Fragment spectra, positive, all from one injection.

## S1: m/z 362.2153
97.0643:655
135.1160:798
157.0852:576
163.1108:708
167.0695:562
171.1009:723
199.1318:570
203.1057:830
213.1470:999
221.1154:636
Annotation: Likely formula C17H28O7 ([M+NH4]+, ion C17H32NO7+). (p = 0.86). Observed at 8.0 min.
Peaks: 97.0643 C6H9O+; 135.1160 C10H15+; 157.0852 C8H13O3+; 163.1108 C11H15O+; 167.0695 C9H11O3+; 171.1009 C9H15O3+; 199.1318 C11H19O3+; 213.1470 C12H21O3+

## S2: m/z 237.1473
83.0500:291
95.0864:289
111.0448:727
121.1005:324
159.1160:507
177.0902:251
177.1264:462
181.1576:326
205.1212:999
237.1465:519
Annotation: Likely formula C14H20O3 ([M+H]+, ion C14H21O3+). (p = 0.85). Observed at 8.1 min.
Peaks: 121.1005 C9H13+; 159.1160 C12H15+; 177.0902 C11H13O2+; 177.1264 C12H17O+; 181.1576 C12H21O+; 205.1212 C13H17O2+; 237.1465 precursor

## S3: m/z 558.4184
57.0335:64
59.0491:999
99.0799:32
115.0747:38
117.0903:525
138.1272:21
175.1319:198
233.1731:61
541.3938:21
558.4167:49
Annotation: Likely PPG (9), CC(O)COC(C)COC(C)COC(C)COC(C)COC(C)COC(C)COC(C)COC(C)CO (C27H56O10, [M+NH4]+). Class: Organooxygen compounds. (p = 0.88). Observed at 8.1 min.
Peaks: 57.0335 C3H5O+; 59.0491 C3H7O+; 117.0903 C6H13O2+; 175.1319 C9H19O3+; 233.1731 C12H25O4+; 558.4167 precursor
Possible structures for C27H56O10 [M+NH4]+ (probability): PPG (9), CC(O)COC(C)COC(C)COC(C)COC(C)COC(C)COC(C)COC(C)COC(C)CO (0.88); other (0.12)

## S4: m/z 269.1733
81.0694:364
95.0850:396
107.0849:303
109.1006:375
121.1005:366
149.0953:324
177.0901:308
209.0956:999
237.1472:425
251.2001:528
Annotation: The ion is C15H25O4+. (p = 1.00). Observed at 8.1 min.
Peaks: 81.0694 C6H9+; 95.0850 C7H11+; 107.0849 C8H11+; 109.1006 C8H13+; 121.1005 C9H13+; 149.0953 C10H13O+; 237.1472 C14H21O3+

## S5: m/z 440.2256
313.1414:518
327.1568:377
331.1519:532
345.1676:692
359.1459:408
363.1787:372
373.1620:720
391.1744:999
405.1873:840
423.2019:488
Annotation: Likely formula C22H30O8 ([M+NH4]+, ion C22H34NO8+). (p = 0.96). Observed at 8.1 min.
Peaks: 313.1414 C19H21O4+; 327.1568 C20H23O4+; 331.1519 C19H23O5+; 345.1676 C20H25O5+; 359.1459 C20H23O6+; 363.1787 C20H27O6+; 373.1620 C21H25O6+; 405.1873 C22H29O7+

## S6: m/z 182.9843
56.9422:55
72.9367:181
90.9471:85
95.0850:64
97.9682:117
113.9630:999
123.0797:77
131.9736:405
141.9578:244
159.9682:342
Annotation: Reads as inorganic or metal-containing ion. (p = 0.80). Observed at 8.1 min.

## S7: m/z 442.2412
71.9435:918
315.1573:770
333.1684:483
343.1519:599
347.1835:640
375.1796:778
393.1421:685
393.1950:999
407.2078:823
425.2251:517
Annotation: Likely formula C22H32O8 ([M+NH4]+, ion C22H36NO8+). Observed at 8.2 min.

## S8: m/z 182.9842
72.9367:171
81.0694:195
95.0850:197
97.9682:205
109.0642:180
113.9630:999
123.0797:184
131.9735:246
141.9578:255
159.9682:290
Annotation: Reads as inorganic or metal-containing ion. This scan alone may not settle the call. (p = 0.78). Observed at 8.3 min.

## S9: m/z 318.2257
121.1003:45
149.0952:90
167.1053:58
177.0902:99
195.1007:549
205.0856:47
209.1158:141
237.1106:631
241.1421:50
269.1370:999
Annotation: The ion is C16H32NO5+. This scan alone may not settle the call. Much of the strong signal is not assigned to this ion. Observed at 8.3 min.

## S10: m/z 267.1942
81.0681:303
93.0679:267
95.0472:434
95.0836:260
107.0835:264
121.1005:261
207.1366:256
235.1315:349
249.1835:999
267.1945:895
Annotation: The ion is C16H27O3+. This scan alone may not settle the call. Observed at 8.3 min.

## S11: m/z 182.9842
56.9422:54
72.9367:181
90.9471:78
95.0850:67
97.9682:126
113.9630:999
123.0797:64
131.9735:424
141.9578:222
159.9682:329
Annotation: Reads as inorganic or metal-containing ion. (p = 0.80). Observed at 8.4 min.

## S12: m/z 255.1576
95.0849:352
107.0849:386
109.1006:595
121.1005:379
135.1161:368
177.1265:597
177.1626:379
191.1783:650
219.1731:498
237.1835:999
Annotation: Likely formula C14H22O4 ([M+H]+, ion C14H23O4+). (p = 0.73). Observed at 8.5 min.
Peaks: 95.0849 C7H11+; 107.0849 C8H11+; 109.1006 C8H13+; 121.1005 C9H13+; 135.1161 C10H15+; 177.1265 C12H17O+; 177.1626 C13H21+

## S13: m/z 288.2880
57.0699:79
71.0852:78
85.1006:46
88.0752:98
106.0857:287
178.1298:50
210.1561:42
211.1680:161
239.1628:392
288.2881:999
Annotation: The ion is C17H38NO2+. Observed at 8.5 min.

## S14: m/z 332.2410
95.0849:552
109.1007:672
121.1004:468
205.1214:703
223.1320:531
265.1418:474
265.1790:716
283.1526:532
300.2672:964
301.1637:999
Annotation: Likely formula C17H30O5 ([M+NH4]+, ion C17H34NO5+). This scan alone may not settle the call. (p = 0.90). Observed at 8.5 min.
Peaks: 95.0849 C7H11+; 109.1007 C8H13+; 121.1004 C9H13+; 265.1790 C16H25O3+

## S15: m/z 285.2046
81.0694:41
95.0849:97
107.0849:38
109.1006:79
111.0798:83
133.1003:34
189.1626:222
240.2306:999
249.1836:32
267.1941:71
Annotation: Likely formula C16H28O4 ([M+H]+, ion C16H29O4+). Much of the strong signal is not assigned to this ion. Observed at 8.6 min.

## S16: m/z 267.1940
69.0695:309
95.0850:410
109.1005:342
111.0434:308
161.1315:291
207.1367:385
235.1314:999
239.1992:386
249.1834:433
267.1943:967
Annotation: The ion is C16H27O3+. (p = 1.00). Observed at 8.6 min.
Peaks: 69.0695 C5H9+; 95.0850 C7H11+; 109.1005 C8H13+; 111.0434 C6H7O2+; 161.1315 C12H17+; 207.1367 C13H19O2+; 239.1992 C15H27O2+; 249.1834 C16H25O2+; 267.1943 precursor

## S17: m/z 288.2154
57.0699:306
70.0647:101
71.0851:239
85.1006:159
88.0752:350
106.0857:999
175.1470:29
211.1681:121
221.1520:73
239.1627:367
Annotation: The ion is C15H30NO4+. This scan alone may not settle the call. (p = 0.98). Observed at 8.6 min.
Peaks: 57.0699 C4H9+; 71.0851 C5H11+; 85.1006 C6H13+; 211.1681 C13H23O2+; 221.1520 C14H21O2+; 239.1627 C14H23O3+

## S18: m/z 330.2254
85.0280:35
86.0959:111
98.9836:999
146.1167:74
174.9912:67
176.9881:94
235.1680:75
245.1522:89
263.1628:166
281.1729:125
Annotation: Likely formula C17H28O5 ([M+NH4]+, ion C17H32NO5+). Much of the strong signal is not assigned to this ion. Observed at 8.6 min.

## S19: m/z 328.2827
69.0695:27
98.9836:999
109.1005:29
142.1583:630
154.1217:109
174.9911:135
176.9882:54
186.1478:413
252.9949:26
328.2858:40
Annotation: The ion is C19H38NO3+. This scan alone may not settle the call. (p = 0.97). Observed at 8.6 min.
Peaks: 142.1583 C9H20N+; 154.1217 C9H16NO+; 186.1478 C10H20NO2+; 328.2858 precursor

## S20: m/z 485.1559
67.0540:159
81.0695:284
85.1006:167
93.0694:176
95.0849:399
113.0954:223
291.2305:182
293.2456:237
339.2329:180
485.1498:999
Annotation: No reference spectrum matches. No formula scored well. Low-mass fragments fit 113.0954 C7H13O+, 95.0849 C7H11+, 93.0694 C7H9+, 85.1006 C6H13+, 81.0695 C6H9+, 67.0540 C5H7+. Observed at 8.7 min.

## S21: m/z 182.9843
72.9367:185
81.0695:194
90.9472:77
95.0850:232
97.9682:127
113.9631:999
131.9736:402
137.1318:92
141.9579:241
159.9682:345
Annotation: Reads as inorganic or metal-containing ion. (p = 0.80). Observed at 8.7 min.

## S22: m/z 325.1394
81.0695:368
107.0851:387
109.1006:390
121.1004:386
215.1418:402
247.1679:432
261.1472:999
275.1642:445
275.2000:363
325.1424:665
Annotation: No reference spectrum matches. No formula scored well. Low-mass fragments fit 121.1004 C9H13+, 109.1006 C8H13+, 107.0851 C8H11+, 81.0695 C6H9+. Observed at 8.7 min.

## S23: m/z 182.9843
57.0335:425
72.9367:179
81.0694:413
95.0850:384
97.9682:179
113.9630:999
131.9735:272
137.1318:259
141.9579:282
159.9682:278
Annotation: Reads as iron adduct ion (FeC5H7N2O2+). (p = 0.81). Observed at 8.8 min.

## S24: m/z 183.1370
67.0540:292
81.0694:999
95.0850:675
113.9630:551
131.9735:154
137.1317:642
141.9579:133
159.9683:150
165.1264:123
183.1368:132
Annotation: Likely formula C11H18O2 ([M+H]+, ion C11H19O2+). (p = 0.85). Observed at 8.9 min.
Peaks: 67.0540 C5H7+; 81.0694 C6H9+; 95.0850 C7H11+; 137.1317 C10H17+; 165.1264 C11H17O+; 183.1368 precursor

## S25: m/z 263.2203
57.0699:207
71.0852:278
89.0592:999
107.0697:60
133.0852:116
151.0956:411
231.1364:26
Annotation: [M+H]+ of C14H30O4; best candidate, uncertain: 2-[2-(2-octoxyethoxy)ethoxy]ethanol, CCCCCCCCOCCOCCOCCO. Class: Organooxygen compounds. (p = 0.59). Observed at 9.0 min.
Peaks: 57.0699 C4H9+; 71.0852 C5H11+; 107.0697 C4H11O3+; 151.0956 C6H15O4+
Possible structures for C14H30O4 [M+H]+ (probability): 2-[2-(2-octoxyethoxy)ethoxy]ethanol, CCCCCCCCOCCOCCOCCO (0.59); 2-[2-[2-(2-ethylhexoxy)ethoxy]ethoxy]ethanol, CCCCC(CC)COCCOCCOCCO (0.04); other (0.37)

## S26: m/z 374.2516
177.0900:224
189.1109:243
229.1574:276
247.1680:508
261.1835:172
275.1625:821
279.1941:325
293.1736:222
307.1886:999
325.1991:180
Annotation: Tentatively dimethyl 6,12-dioxoheptadecanedioate, COC(=O)CCCCC(=O)CCCCCC(=O)CCCCC(=O)OC or a related isomer (C19H32O6, [M+NH4]+). Class: Fatty Acyls. (p = 0.51). Observed at 9.0 min.
Peaks: 177.0900 C11H13O2+; 189.1109 C9H17O4+; 229.1574 C16H21O+; 247.1680 C16H23O2+; 261.1835 C17H25O2+; 275.1625 C17H23O3+; 279.1941 C17H27O3+; 293.1736 C17H25O4+; 307.1886 C18H27O4+; 325.1991 C18H29O5+

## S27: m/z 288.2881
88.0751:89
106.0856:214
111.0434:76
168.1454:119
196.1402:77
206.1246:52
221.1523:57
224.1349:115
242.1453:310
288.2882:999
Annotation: The ion is C17H38NO2+. Observed at 9.0 min.

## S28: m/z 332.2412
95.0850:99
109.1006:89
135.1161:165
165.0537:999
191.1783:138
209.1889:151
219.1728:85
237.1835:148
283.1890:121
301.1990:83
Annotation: Tentative composition C17H34NO5+. (p = 0.84). Observed at 9.0 min.
Peaks: 95.0850 C7H11+; 109.1006 C8H13+; 135.1161 C10H15+; 165.0537 C9H9O3+; 191.1783 C14H23+; 209.1889 C14H25O+; 219.1728 C15H23O+; 237.1835 C15H25O2+; 283.1890 C16H27O4+; 301.1990 C16H29O5+

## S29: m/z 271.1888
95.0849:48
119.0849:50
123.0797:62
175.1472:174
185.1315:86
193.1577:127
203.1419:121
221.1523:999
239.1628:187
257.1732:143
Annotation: Tentatively the lipid FA 14:2;O2 methyl ester (C15H26O4, [M+H]+). (p = 0.53). Observed at 9.1 min.
Peaks: 95.0849 C7H11+; 119.0849 C9H11+; 123.0797 C8H11O+; 175.1472 C13H19+; 185.1315 C14H17+; 193.1577 C13H21O+; 203.1419 C14H19O+; 221.1523 C14H21O2+; 239.1628 C14H23O3+; 257.1732 C14H25O4+

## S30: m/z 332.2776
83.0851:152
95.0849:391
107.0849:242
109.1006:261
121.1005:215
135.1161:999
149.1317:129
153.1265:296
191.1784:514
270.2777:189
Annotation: Likely formula C18H34O4 ([M+NH4]+, ion C18H38NO4+). (p = 0.89). Observed at 9.1 min.
Peaks: 83.0851 C6H11+; 95.0849 C7H11+; 107.0849 C8H11+; 109.1006 C8H13+; 121.1005 C9H13+; 135.1161 C10H15+; 149.1317 C11H17+; 153.1265 C10H17O+; 270.2777 C17H36NO+
Possible structures for C18H34O4 [M+NH4]+ (probability): CC(C)CC(C)(C#CC(C)(CC(C)C)OCCO)OCCO (0.29); other (0.71)

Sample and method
Source given for the study: environmental samples
Preparation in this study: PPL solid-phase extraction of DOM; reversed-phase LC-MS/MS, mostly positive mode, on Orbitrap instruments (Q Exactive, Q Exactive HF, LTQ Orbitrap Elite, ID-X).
This injection: extract: PPL solid-phase extraction; method: laboratory 30; material: algae extract 15% in marine DOM
Study: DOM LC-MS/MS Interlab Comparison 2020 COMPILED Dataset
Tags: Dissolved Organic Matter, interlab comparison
